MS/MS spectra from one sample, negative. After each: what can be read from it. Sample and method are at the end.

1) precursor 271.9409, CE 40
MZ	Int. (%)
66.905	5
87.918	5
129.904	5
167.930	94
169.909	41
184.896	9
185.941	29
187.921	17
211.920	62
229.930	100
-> Likely inorganic or metal-containing ion. tR 1.1 min.

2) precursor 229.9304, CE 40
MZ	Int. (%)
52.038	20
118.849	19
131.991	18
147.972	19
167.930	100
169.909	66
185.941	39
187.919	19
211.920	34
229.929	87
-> Likely inorganic or metal-containing ion. tR 0.8 min.

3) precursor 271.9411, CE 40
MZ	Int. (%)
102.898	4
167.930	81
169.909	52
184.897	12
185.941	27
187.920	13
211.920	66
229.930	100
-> Likely inorganic or metal-containing ion. tR 0.9 min.

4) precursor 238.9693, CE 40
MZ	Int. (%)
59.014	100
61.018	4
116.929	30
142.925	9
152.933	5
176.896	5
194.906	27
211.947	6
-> Formula candidates: C6H7O6S2-, score 0.36. tR 0.9 min.

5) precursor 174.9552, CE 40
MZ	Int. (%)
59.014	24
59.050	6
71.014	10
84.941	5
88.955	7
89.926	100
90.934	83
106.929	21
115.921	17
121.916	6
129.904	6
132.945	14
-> Likely inorganic or metal-containing ion. tR 0.9 min.

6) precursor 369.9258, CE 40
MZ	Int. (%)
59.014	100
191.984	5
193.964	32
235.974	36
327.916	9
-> Likely inorganic or metal-containing ion. tR 0.9 min.

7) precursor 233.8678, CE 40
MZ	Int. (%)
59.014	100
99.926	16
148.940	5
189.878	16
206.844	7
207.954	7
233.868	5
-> Likely inorganic or metal-containing ion. tR 0.8 min.

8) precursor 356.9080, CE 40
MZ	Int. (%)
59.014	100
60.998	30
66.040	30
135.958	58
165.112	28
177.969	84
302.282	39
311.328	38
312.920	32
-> Likely inorganic or metal-containing ion. tR 0.8 min.

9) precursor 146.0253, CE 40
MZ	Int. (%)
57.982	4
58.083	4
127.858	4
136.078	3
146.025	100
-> Best ion formula, uncertain: C8H4NO2-. tR 0.9 min.

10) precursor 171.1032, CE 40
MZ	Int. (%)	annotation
75.061	3
127.113	6	C8H15O-
171.103	100	precursor
-> Composition C9H15O3-; not identified further. This scan alone may not settle the call. tR 1.0 min.

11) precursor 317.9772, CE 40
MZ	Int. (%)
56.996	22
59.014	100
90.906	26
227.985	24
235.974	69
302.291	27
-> Probably not a sample metabolite as such: salt cluster ion, C6H11NO8PNaK-. This scan alone may not settle the call. tR 0.9 min.

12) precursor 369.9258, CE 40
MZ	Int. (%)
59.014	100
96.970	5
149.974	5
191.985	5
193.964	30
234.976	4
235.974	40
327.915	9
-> Likely inorganic or metal-containing ion. tR 1.1 min.

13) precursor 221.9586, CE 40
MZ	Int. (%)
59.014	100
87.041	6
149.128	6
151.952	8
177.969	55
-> Likely inorganic or metal-containing ion. This scan alone may not settle the call. tR 1.1 min.

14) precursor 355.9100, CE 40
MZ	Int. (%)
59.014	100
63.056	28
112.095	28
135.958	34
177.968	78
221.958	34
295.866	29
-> Likely inorganic or metal-containing ion. This scan alone may not settle the call. tR 0.8 min.

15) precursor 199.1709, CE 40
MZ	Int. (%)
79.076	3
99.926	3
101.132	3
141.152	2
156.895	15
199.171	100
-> Composition C12H23O2-; not identified further. tR 0.9 min.

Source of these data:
Sample origin: Mus musculus
MS platform: Thermo Q Exactive HF hybrid Orbitrap
Material: anterior cingulate cortex
Strain: FVB129 (wild-type control for FMR1)
Genotype: wild type
Run details: chromatography: Reversed phase; Thermo Hypersil GOLD aQ (100 x 2.1mm,1.9um)
Study: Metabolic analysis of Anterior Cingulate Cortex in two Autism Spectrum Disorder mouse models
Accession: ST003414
